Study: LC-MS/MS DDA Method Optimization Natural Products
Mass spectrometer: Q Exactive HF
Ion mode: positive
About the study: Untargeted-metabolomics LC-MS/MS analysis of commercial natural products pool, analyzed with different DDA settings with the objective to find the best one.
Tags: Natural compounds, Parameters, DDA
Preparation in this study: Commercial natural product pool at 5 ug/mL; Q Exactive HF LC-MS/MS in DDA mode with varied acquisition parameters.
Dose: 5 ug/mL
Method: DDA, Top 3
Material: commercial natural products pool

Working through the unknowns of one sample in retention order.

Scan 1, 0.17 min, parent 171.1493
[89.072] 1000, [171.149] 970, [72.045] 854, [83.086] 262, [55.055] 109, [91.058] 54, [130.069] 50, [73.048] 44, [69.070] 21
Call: C9H19N2O+; most likely C9H18N2O as [M+H]+. No structure assigned. Confidence 0.90.
Peak assignments: 55.055 C4H7+ (C5H12N2O lost); 72.045 C3H6NO+ (C6H13N lost); 83.086 C6H11+ (C3H8N2O lost); 89.072 C3H9N2O+ (C6H10 lost); 171.149 C9H19N2O+ precursor
Chance of each structure for C9H18N2O [M+H]+: 3-Cyclohexyl-1,1-dimethylurea, CN(C)C(=O)NC1CCCCC1: 0.14; not listed: 0.86

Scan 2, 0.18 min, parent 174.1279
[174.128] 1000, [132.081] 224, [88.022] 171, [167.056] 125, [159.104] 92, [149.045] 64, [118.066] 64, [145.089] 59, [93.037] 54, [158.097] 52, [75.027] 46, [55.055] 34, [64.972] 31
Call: [M+H]+ of C12H15N; a weak lead is 2,2,4-Trimethyl-1,2-dihydroquinoline, CC1=CC(C)(C)Nc2ccccc21 or something close to it. Confidence 0.69.
Peak assignments: 55.055 C4H7+ (C8H9N lost); 118.066 C8H8N+ (C4H8 lost); 132.081 C9H10N+ (C3H6 lost); 145.089 C10H11N+•; 158.097 C11H12N+ (CH4 lost); 159.104 C11H13N+•; 174.128 C12H16N+ precursor
Chance of each structure for C12H15N [M+H]+: 2,2,4-Trimethyl-1,2-dihydroquinoline, CC1=CC(C)(C)Nc2ccccc21: 0.41; not listed: 0.59

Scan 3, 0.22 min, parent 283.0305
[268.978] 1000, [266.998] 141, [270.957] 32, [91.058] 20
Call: Reads as inorganic or metal-containing ion. Confidence 0.80.

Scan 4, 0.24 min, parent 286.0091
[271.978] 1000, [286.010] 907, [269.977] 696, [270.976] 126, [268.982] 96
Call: Reads as inorganic or metal-containing ion. A better scan would help confirm this. Confidence 0.78.

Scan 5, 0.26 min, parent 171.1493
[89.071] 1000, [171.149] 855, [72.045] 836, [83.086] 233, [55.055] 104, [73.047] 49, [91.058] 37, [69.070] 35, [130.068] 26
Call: C9H19N2O+; most likely C9H18N2O as [M+H]+. No structure assigned. Confidence 0.90.
Peak assignments: 55.055 C4H7+ (C5H12N2O lost); 72.045 C3H6NO+ (C6H13N lost); 83.086 C6H11+ (C3H8N2O lost); 89.071 C3H9N2O+ (C6H10 lost); 171.149 C9H19N2O+ precursor
Chance of each structure for C9H18N2O [M+H]+: 3-Cyclohexyl-1,1-dimethylurea, CN(C)C(=O)NC1CCCCC1: 0.14; not listed: 0.86

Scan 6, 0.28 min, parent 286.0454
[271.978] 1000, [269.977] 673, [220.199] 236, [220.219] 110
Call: Reads as inorganic or metal-containing ion. Confidence 0.80.

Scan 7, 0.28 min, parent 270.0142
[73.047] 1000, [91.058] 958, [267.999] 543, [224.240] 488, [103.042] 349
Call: Reads as siloxane background ion. A better scan would help confirm this. Confidence 0.93.

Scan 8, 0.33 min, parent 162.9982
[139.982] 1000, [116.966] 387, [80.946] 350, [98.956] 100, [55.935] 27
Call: Reads as inorganic or metal-containing ion. Confidence 0.80.
